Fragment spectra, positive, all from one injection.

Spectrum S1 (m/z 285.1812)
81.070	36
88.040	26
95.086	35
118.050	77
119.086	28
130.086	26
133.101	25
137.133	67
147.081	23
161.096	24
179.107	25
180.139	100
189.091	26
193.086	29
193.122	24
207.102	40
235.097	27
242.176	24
Tentative composition C14H25N2O4+. This spectrum alone may not be enough to confirm it. Confidence 0.72. tR 333 s.
Annotated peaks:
81.070 C6H9+
88.040 C3H6NO2+
95.086 C7H11+
118.050 C4H8NO3+
119.086 C9H11+
130.086 C6H12NO2+
137.133 C10H17+
147.081 C10H11O+
161.096 C11H13O+
179.107 C11H15O2+
180.139 C11H18NO+
189.091 C12H13O2+ loss of C2H12N2O2
193.086 C11H13O3+ loss of C3H12N2O
193.122 C12H17O2+ loss of C2H8N2O2
207.102 C12H15O3+ loss of C2H10N2O
242.176 C13H24NO3+ loss of HNCO

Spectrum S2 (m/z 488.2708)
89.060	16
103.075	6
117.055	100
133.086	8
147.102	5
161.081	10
Likely formula C20H38O12 ([M+NH4]+, ion C20H42NO12+). Likely class: Carboxylic acids and derivatives. Confidence 0.98. tR 329 s.
Annotated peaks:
89.060 C4H9O2+
103.075 C5H11O2+
117.055 C5H9O3+
147.102 C7H15O3+
161.081 C7H13O4+
Chance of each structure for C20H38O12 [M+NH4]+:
O=C(O)CCOCCOCCOCCOCCOCCOCCOCCOCCC(=O)O 30%
COC(=O)COCCOCCOCCOCCOCCOCCOCCOCC(=O)OC 30%
other 40%

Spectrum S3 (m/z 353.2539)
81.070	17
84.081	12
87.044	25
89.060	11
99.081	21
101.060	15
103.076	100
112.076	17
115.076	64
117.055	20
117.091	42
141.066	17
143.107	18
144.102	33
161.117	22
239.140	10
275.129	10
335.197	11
Small ions: 161.117 C8H17O3+, 144.102 C7H14NO2+, 143.107 C8H15O2+, 141.066 C6H9N2O2+, 117.091 C6H13O2+, 117.055 C5H9O3+, 115.076 C6H11O2+, 112.076 C6H10NO+, 103.076 C5H11O2+, 101.060 C5H9O2+, 99.081 C6H11O+, 89.060 C4H9O2+, 87.044 C4H7O2+, 84.081 C5H10N+, 81.070 C6H9+. tR 339 s.

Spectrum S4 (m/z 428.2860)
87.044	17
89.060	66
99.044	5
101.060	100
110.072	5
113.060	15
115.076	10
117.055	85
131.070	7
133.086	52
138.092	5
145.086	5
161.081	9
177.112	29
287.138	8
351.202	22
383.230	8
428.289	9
Tentative composition C19H42NO9+. Confidence 0.65. tR 297 s.
Annotated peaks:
87.044 C4H7O2+
89.060 C4H9O2+
99.044 C5H7O2+
101.060 C5H9O2+
113.060 C6H9O2+
115.076 C6H11O2+
117.055 C5H9O3+
131.070 C6H11O3+
145.086 C7H13O3+
161.081 C7H13O4+
177.112 C8H17O4+
351.202 C16H31O8+ loss of C3H11NO
428.289 C19H42NO9+ precursor
Chance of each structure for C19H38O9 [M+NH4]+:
CC(C)(C)OC(=O)CCOCCOCCOCCOCCOCCOCCO 7%
COC(=O)CCOCCOCCOCCOCCOCCOCCOC(C)C 7%
other 86%

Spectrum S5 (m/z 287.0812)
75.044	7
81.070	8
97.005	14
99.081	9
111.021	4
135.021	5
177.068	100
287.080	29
[M+H]+ of C9H20O6P2, probably CCC1(COP(C)(=O)OC)COP(C)(=O)OC1. Likely class: Organooxygen compounds. Confidence 0.75. tR 215 s.
Annotated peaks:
75.044 C3H7O2+
81.070 C6H9+
97.005 CH6O3P+
99.081 C6H11O+
111.021 C2H8O3P+
135.021 C4H8O3P+
177.068 C7H14O3P+ from *CC1(CC)COP(C)(=O)OC1
287.080 C9H21O6P2+ precursor
Chance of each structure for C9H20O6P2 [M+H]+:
CCC1(COP(C)(=O)OC)COP(C)(=O)OC1 75%
other 25%

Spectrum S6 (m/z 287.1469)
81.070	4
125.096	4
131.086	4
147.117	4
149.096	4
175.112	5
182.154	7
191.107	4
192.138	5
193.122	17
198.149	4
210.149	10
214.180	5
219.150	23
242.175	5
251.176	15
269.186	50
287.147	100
Ion formula C12H24NaO6+; adduct and structure open. This ion alone may not settle the call. tR 299 s.

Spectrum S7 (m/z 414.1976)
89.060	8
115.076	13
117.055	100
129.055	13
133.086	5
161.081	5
Likely formula C16H28O11 ([M+NH4]+, ion C16H32NO11+). Confidence 0.81. tR 329 s.
Annotated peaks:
89.060 C4H9O2+
115.076 C6H11O2+
117.055 C5H9O3+
129.055 C6H9O3+
161.081 C7H13O4+

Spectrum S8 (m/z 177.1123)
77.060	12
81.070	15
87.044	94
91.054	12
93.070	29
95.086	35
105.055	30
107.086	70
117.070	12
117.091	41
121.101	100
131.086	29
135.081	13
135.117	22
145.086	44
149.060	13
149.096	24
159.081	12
Likely formula C8H16O4 ([M+H]+, ion C8H17O4+). Confidence 0.94. tR 281 s.
Annotated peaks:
77.060 C3H9O2+
81.070 C6H9+ loss of C2H8O4
87.044 C4H7O2+ loss of C4H10O2
91.054 C7H7+ loss of CH10O4
93.070 C7H9+ loss of CH8O4
95.086 C7H11+ loss of CH6O4
105.055 C4H9O3+ loss of C4H8O
117.091 C6H13O2+ loss of C2H4O2
145.086 C7H13O3+ loss of CH4O

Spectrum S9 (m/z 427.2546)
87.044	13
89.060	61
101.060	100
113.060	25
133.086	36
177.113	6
Likely formula C19H38O10 ([M+H]+, ion C19H39O10+). Confidence 0.82. tR 309 s.
Annotated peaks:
87.044 C4H7O2+
89.060 C4H9O2+
101.060 C5H9O2+
113.060 C6H9O2+
177.113 C8H17O4+

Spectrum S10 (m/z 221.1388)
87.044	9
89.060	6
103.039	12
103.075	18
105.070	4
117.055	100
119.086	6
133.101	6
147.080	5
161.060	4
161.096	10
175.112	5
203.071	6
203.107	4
Likely formula C10H20O5 ([M+H]+, ion C10H21O5+). Confidence 0.84. tR 339 s.
Annotated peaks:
87.044 C4H7O2+
89.060 C4H9O2+
103.039 C4H7O3+
103.075 C5H11O2+
105.070 C8H9+
117.055 C5H9O3+
119.086 C9H11+

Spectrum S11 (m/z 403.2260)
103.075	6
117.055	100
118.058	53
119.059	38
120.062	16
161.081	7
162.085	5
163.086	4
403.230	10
Small ions: 161.081 C7H13O4+, 117.055 C5H9O3+, 103.075 C5H11O2+. tR 301 s.

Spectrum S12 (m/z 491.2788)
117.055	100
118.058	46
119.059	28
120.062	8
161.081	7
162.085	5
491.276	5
Small ions: 161.081 C7H13O4+, 117.055 C5H9O3+. tR 326 s.

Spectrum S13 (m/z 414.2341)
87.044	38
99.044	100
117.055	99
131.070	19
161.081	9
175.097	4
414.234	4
[M+NH4]+ of C17H32O10; a weak lead is COC(=O)CCOCCOCCOCCOCCOCCOCC(=O)OC or something close to it. Likely class: Carboxylic acids and derivatives. Confidence 0.51. tR 323 s.
Annotated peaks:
87.044 C4H7O2+
99.044 C5H7O2+
117.055 C5H9O3+
131.070 C6H11O3+
161.081 C7H13O4+
175.097 C8H15O4+
414.234 C17H36NO10+ precursor
Chance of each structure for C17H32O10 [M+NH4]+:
COC(=O)CCOCCOCCOCCOCCOCCOCCC(=O)O 22%
COC(=O)CCOCCOCCOCCOCCOCCOCC(=O)OC 10%
other 68%

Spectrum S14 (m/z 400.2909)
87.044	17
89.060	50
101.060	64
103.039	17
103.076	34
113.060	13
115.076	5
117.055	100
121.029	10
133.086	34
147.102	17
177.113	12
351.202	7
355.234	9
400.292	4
Tentative composition C18H42NO8+. This spectrum alone may not be enough to confirm it. Confidence 0.74. tR 266 s.
Annotated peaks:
87.044 C4H7O2+
89.060 C4H9O2+
101.060 C5H9O2+
103.039 C4H7O3+
103.076 C5H11O2+
113.060 C6H9O2+
115.076 C6H11O2+
117.055 C5H9O3+
121.029 C7H5O2+
147.102 C7H15O3+
177.113 C8H17O4+
355.234 C16H35O8+ loss of C2H7N
400.292 C18H42NO8+ precursor

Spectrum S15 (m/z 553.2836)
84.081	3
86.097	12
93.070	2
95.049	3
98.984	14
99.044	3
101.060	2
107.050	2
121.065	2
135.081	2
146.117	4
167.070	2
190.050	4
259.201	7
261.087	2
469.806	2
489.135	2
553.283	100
Small ions: 135.081 C9H11O+, 121.065 C8H9O+, 101.060 C5H9O2+, 99.044 C5H7O2+, 95.049 C6H7O+, 93.070 C7H9+, 86.097 C5H12N+, 84.081 C5H10N+. Commonly read as 86.097 (leucine or isoleucine immonium), 84.081 (lysine or pipecolate immonium), though other structures fit. tR 298 s.

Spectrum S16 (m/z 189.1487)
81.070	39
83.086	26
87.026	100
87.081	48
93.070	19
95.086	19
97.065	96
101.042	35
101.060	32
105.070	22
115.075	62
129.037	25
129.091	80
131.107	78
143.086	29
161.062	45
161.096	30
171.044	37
Ion formula C10H21O3+; adduct and structure open. Confidence 0.99. tR 270 s.
Annotated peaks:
81.070 C6H9+
83.086 C6H11+
87.081 C5H11O+
93.070 C7H9+ loss of C3H12O3
95.086 C7H11+ loss of C3H10O3
97.065 C6H9O+ loss of C4H12O2
101.060 C5H9O2+ loss of C5H12O
105.070 C8H9+ loss of C2H12O3
115.075 C6H11O2+ loss of C4H10O
129.091 C7H13O2+ loss of C3H8O
131.107 C7H15O2+ loss of C3H6O

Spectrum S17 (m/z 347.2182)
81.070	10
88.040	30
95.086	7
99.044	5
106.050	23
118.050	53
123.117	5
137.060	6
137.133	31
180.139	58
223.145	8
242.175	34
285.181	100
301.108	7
Tentatively CC1(C)CC(NC(=O)OCCO)CC(C)(CNC(=O)OCCO)C1 (C16H30N2O6, [M+H]+). Confidence 0.62. tR 333 s.
Annotated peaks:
81.070 C6H9+
88.040 C3H6NO2+
95.086 C7H11+
99.044 C5H7O2+
106.050 C3H8NO3+
118.050 C4H8NO3+
123.117 C9H15+
137.060 C8H9O2+
137.133 C10H17+
180.139 C11H18NO+
242.175 C13H24NO3+
285.181 C14H25N2O4+ loss of C2H6O2
Chance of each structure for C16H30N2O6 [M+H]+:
CC1(C)CC(NC(=O)OCCO)CC(C)(CNC(=O)OCCO)C1 62%
other 38%

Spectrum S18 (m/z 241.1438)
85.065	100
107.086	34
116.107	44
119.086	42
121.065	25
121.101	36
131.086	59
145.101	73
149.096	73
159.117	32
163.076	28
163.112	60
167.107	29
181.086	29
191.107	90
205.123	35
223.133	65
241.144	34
Likely formula C13H20O4 ([M+H]+, ion C13H21O4+). Confidence 0.86. tR 332 s.
Annotated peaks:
85.065 C5H9O+
107.086 C8H11+
119.086 C9H11+
121.065 C8H9O+
121.101 C9H13+
131.086 C10H11+
145.101 C11H13+ loss of C2H8O4
149.096 C10H13O+ loss of C3H8O3
159.117 C12H15+ loss of CH6O4
163.076 C10H11O2+ loss of C3H10O2
163.112 C11H15O+ loss of C2H6O3
167.107 C10H15O2+ loss of C3H6O2
181.086 C10H13O3+ loss of C3H8O
191.107 C12H15O2+ loss of CH6O2
205.123 C13H17O2+ loss of 2 H2O
223.133 C13H19O3+ loss of H2O
241.144 C13H21O4+ precursor

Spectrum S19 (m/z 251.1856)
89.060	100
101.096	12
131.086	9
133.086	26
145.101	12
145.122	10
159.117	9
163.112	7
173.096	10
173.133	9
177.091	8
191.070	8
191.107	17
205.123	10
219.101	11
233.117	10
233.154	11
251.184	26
[M+H]+ of C12H26O5; a weak lead is Tetraethyleneglycol monobutyl ether, CCCCOCCOCCOCCOCCO or something close to it. Confidence 0.56. tR 346 s.
Annotated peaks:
89.060 C4H9O2+
101.096 C6H13O+
131.086 C10H11+
145.122 C8H17O2+
163.112 C11H15O+ loss of CH12O4
251.184 C12H27O5+ precursor
Chance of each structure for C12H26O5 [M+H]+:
Tetraethyleneglycol monobutyl ether, CCCCOCCOCCOCCOCCO 33%
other 67%

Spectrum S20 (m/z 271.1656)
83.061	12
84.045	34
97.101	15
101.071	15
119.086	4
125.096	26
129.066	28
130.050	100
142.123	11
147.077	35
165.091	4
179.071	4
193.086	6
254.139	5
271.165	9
Likely formula C13H22N2O4 ([M+H]+, ion C13H23N2O4+). Likely class: Carboxylic acids and derivatives. Confidence 0.90. tR 312 s.
Annotated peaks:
83.061 C4H7N2+
84.045 C4H6NO+
97.101 C7H13+
101.071 C4H9N2O+
119.086 C9H11+
125.096 C8H13O+
129.066 C5H9N2O2+
130.050 C5H8NO3+
142.123 C8H16NO+
147.077 C5H11N2O3+
165.091 C10H13O2+
179.071 C10H11O3+ loss of C3H12N2O
193.086 C11H13O3+ loss of C2H10N2O
254.139 C13H20NO4+ loss of NH3
271.165 C13H23N2O4+ precursor

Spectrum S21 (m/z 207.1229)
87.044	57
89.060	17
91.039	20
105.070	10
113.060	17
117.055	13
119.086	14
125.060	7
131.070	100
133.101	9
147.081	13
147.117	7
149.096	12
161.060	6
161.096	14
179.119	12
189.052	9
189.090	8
Likely formula C9H18O5 ([M+H]+, ion C9H19O5+). Confidence 0.86. tR 226 s.
Annotated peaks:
87.044 C4H7O2+
89.060 C4H9O2+
91.039 C3H7O3+
105.070 C8H9+
113.060 C6H9O2+ loss of C3H10O3
117.055 C5H9O3+ loss of C4H10O2
125.060 C7H9O2+ loss of C2H10O3
131.070 C6H11O3+ loss of C3H8O2

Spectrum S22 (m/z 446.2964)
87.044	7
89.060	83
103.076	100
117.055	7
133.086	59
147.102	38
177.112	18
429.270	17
[M+NH4]+ of C19H40O10, probably nonaethylene glycol monomethyl ether, COCCOCCOCCOCCOCCOCCOCCOCCOCCO. Likely class: Organooxygen compounds. Confidence 0.73. tR 267 s.
Annotated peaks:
87.044 C4H7O2+
89.060 C4H9O2+
103.076 C5H11O2+ from *CCOCCOC
117.055 C5H9O3+
147.102 C7H15O3+ from *CCOCCOCCOC
177.112 C8H17O4+
429.270 C19H41O10+ loss of NH3
Chance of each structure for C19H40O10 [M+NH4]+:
nonaethylene glycol monomethyl ether, COCCOCCOCCOCCOCCOCCOCCOCCOCCO 73%
other 27%

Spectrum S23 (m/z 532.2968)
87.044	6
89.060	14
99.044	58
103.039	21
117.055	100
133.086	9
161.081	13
[M+NH4]+ of C22H42O13; a weak lead is O=C(O)CCOCCOCCOCCOCCOCCOCCOCCOCCOCCC(=O)O or something close to it. Likely class: Carboxylic acids and derivatives. Confidence 0.50. tR 308 s.
Annotated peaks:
87.044 C4H7O2+
89.060 C4H9O2+
99.044 C5H7O2+
103.039 C4H7O3+
117.055 C5H9O3+
161.081 C7H13O4+
Chance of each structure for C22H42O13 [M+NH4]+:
O=C(O)CCOCCOCCOCCOCCOCCOCCOCCOCCOCCC(=O)O 38%
O=C(CCOCCC(=O)OCCOCCOCCOCCO)OCCOCCOCCOCCO (in silico) 5%
other 57%

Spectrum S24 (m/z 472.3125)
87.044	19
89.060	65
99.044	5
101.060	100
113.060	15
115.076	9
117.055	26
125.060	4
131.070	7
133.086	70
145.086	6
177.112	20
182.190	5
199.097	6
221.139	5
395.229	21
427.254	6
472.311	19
Likely formula C21H42O10 ([M+NH4]+, ion C21H46NO10+). Confidence 0.82. tR 310 s.
Annotated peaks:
87.044 C4H7O2+
89.060 C4H9O2+
99.044 C5H7O2+
101.060 C5H9O2+
113.060 C6H9O2+
115.076 C6H11O2+
117.055 C5H9O3+
125.060 C7H9O2+
131.070 C6H11O3+
145.086 C7H13O3+
177.112 C8H17O4+
182.190 C12H24N+
199.097 C10H15O4+
221.139 C10H21O5+
395.229 C18H35O9+ loss of C3H11NO
427.254 C19H39O10+ loss of C2H7N
472.311 C21H46NO10+ precursor
Chance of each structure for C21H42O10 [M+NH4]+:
CC(C)(C)OC(=O)CCOCCOCCOCCOCCOCCOCCOCCO 6%
COC(=O)CCOCCOCCOCCOCCOCCOCCOCCOC(C)C 6%
C=CCOCCOCCOCCOCCOCCOCCOCCOCCOCCO 5%
other 83%

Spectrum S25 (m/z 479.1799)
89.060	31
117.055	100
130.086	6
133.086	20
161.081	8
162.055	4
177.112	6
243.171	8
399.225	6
Small ions: 161.081 C7H13O4+, 130.086 C6H12NO2+, 117.055 C5H9O3+, 89.060 C4H9O2+. Commonly read as 89.060 (polyethylene glycol unit), though other structures fit. Tentative formulas, best first: C24H28N2NaO7+ (92% of fragment height). tR 233 s.

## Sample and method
Source given for the study: environmental samples
Acquired on: Q Exactive
Preparation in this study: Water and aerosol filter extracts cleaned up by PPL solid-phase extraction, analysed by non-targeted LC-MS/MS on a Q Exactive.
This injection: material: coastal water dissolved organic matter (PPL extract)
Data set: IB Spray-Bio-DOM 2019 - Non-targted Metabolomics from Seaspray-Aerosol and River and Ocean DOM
